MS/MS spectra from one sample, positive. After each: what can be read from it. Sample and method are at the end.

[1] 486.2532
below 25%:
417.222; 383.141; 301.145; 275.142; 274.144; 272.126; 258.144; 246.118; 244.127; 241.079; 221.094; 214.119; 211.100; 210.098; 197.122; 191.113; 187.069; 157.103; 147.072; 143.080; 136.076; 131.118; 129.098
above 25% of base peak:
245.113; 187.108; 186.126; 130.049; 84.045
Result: Small ions: 136.076 C8H10NO+, 130.049 C5H8NO3+, 84.045 C4H6NO+. Often a marker: 136.076 (tyrosine immonium), 84.045 (glutamate or glutamine fragment); isomers are possible. Elutes at 1.5 min.

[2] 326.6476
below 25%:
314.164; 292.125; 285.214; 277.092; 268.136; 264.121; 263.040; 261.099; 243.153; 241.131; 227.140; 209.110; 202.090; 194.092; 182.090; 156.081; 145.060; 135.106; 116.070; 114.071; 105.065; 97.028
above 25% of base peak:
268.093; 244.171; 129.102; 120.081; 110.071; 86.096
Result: Small ions: 120.081 C8H10N+, 116.070 C5H10NO2+, 105.065 C3H9N2O2+, 86.096 C5H12N+. Often a marker: 120.081 (phenylalanine immonium), 86.096 (leucine or isoleucine immonium); isomers are possible. Elutes at 1.7 min.

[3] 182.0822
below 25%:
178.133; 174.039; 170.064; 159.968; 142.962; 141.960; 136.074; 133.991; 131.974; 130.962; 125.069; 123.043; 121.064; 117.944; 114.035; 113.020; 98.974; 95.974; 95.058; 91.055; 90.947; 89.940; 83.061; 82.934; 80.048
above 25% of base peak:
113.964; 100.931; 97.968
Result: Ion formula probably C9H12NO3+. Possibly formed in the source. Some main peaks are unassigned, so the spectrum may be mixed. Elutes at 2.0 min.

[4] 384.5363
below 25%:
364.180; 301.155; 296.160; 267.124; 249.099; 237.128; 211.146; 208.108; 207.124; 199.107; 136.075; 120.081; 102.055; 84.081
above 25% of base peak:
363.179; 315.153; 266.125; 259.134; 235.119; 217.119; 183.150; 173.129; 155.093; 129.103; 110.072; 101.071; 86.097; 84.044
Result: Small ions: 129.103 C6H13N2O+, 120.081 C8H10N+, 102.055 C4H8NO2+, 101.071 C4H9N2O+, 86.097 C5H12N+, 84.081 C5H10N+, 84.044 C4H6NO+. Often a marker: 86.097 (leucine or isoleucine immonium), 84.081 (lysine or pipecolate immonium), 84.044 (glutamate or glutamine fragment); isomers are possible. Elutes at 2.3 min.

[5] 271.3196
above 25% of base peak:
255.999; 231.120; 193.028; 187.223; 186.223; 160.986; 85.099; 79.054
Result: Ion formula probably C18H40N+. The selected precursor is its M+1 isotope peak. Elutes at 6.3 min.

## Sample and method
Organism: Actinomyces viscosus
Mass spectrometer: maXis
Preparation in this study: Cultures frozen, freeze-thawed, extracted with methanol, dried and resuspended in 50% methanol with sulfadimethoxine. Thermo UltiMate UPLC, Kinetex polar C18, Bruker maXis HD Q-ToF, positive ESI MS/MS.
Extract: methanol
Method: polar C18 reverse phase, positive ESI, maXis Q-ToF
Strain: Actinomyces viscosus C505
Time: 72 h anaerobic incubation
Medium: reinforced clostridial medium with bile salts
Material: bacterial culture
Project: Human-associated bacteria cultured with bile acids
